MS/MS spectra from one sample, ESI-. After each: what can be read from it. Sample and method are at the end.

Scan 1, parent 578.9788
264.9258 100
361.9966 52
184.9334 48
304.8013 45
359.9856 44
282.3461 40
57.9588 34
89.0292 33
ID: Reads as inorganic or metal-containing ion. Estimated probability 0.65. Retention 10.2 min. Energy setting: 40.

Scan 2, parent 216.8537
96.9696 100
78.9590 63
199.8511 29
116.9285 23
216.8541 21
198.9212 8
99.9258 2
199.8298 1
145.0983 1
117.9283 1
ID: Reads as inorganic or metal-containing ion. Estimated probability 0.80. The spectrum may be mixed. Retention 10.3 min. Energy setting: 40.

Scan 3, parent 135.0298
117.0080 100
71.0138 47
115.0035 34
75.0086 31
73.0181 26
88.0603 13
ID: Assigned ions: 75.0086 C2H3O3-, 71.0138 C3H3O2-. The ion is C4H7O5-. The spectrum may be mixed. Retention 10.3 min. Energy setting: 40.

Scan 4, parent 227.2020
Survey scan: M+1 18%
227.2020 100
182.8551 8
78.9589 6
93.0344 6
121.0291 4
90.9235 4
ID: The ion is C14H27O2-. This scan alone may not settle the call. Retention 10.2 min. Energy setting: 40.

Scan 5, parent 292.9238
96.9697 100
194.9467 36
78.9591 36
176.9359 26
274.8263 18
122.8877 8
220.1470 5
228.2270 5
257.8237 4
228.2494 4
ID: Reads as inorganic or metal-containing ion. Estimated probability 0.80. Retention 10.3 min. Energy setting: 40.

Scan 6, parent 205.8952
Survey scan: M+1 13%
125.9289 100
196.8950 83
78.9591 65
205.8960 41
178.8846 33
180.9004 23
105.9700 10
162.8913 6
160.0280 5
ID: Reads as inorganic or metal-containing ion. Estimated probability 0.80. Retention 10.2 min. Energy setting: 40.

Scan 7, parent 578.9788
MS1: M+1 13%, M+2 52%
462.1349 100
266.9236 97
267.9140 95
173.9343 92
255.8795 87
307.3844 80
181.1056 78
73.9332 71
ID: Reads as inorganic or metal-containing ion. Estimated probability 0.65. Retention 10.2 min. Energy setting: 40.

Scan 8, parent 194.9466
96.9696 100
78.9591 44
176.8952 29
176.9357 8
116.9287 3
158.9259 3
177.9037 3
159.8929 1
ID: Reads as inorganic or metal-containing ion. Estimated probability 0.80. Retention 10.2 min. Energy setting: 40.

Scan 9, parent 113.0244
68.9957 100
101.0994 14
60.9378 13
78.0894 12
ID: C5H5O3-; most likely C5H6O3 as [M-H]-. No structure assigned. Some main peaks are unassigned, so the spectrum may be mixed. The spectrum may be mixed. Retention 10.2 min. Energy setting: 40.

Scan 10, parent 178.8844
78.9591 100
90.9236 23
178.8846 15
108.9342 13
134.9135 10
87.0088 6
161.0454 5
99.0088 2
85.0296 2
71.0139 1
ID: Reads as inorganic or metal-containing ion. This scan alone may not settle the call. Estimated probability 0.78. The spectrum may be mixed. Retention 10.2 min. Energy setting: 40.

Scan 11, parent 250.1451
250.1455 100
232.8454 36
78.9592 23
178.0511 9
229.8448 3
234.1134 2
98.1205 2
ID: Tentative composition C14H20NO3-. The call may need more than this one scan. Retention 10.2 min. Energy setting: 40.

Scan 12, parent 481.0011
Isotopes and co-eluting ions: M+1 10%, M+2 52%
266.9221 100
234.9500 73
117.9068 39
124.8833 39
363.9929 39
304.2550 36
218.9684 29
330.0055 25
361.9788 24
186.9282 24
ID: Reads as inorganic or metal-containing ion. Estimated probability 0.65. Retention 10.2 min. Energy setting: 40.

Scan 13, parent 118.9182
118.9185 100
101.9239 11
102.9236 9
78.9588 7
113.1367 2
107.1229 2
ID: Reads as inorganic or metal-containing ion. Estimated probability 0.80. The spectrum may be mixed. Retention 10.2 min. Energy setting: 40.

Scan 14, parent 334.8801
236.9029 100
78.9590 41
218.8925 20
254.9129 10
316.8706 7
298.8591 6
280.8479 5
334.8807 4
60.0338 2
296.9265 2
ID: Reads as inorganic or metal-containing ion. Estimated probability 0.80. Retention 10.3 min. Energy setting: 40.

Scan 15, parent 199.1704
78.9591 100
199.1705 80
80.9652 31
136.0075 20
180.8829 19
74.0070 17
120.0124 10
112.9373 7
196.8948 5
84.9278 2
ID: Tentative composition C12H23O2-. Some main peaks are unassigned, so the spectrum may be mixed. The spectrum may be mixed. Retention 10.2 min. Energy setting: 40.

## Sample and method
Acquired on: Thermo Q Exactive HF-X Orbitrap
Run details: method: negative ion data-dependent MS/MS; run type: pooled QC; chromatography: HILIC; SeQuant ZIC- pHILIC (150 x 2.1mm,5um); material: Blood (serum)
Title: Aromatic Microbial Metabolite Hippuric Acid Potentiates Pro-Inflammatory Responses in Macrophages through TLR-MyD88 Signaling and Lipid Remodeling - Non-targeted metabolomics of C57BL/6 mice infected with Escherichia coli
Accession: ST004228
